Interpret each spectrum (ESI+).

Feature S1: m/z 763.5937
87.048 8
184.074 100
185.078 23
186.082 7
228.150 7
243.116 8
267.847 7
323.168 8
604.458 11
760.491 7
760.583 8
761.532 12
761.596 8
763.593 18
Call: Likely the lipid PC 33:1 (C41H80NO8P, [M+NH4]+). tR 10.6 min.

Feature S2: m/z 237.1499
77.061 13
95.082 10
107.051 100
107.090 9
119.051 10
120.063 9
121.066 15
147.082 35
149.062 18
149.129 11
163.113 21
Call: The ion is C14H21O3+. A better scan would help confirm this. tR 7.5 min.

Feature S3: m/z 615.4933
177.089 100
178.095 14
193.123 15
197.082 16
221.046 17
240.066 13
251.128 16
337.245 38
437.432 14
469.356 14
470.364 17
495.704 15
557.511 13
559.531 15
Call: No annotation. tR 10.8 min.

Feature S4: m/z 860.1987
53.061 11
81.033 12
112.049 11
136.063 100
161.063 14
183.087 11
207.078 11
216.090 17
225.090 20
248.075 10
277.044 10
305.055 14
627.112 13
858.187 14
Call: Ion formula probably C30H40N9O17P2+. tR 2.7 min.
Structure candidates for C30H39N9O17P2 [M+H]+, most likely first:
Cc1cn(C2CC(O)C(COP(=O)(O)OC3CC(n4cc(C)c(=O)[nH]c4=O)OC3COP(=O)(O)OC3CC(n4cnc5c(N)ncnc54)OC3CO)O2)c(=O)[nH]c1=O 0.29
Cc1cn(C2CC(O)C(COP(=O)(O)OC3CC(n4cnc5c(N)ncnc54)OC3COP(=O)(O)OC3CC(n4cc(C)c(=O)[nH]c4=O)OC3CO)O2)c(=O)[nH]c1=O 0.11
Cc1cn(C2CC(O)C(COP(=O)(O)OC3CC(n4cnc5cnc(N)nc54)OC3COP(=O)(O)OC3CC(n4cc(C)c(=O)[nH]c4=O)OC3CO)O2)c(=O)[nH]c1=O 0.08
Cc1cn(C2CC(OP(=O)(O)OCC3OC(n4cc(C)c(=O)[nH]c4=O)CC3OP(=O)(O)OCC3OC(n4cnc5c(N)ncnc54)CC3O)C(CO)O2)c(=O)[nH]c1=O 0.06
not listed 0.46
Annotated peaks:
81.033 C5H5O+

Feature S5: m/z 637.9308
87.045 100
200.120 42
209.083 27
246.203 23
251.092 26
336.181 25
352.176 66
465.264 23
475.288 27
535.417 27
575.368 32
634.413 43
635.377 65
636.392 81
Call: Small ions: 87.045 C4H7O2+. tR 9.4 min.

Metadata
Source given for the study: Homo sapiens
Acquired on: maXis
Preparation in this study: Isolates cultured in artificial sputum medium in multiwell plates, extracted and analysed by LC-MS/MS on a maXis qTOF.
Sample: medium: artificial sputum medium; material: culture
Study: CF Strains ASM Media
Repository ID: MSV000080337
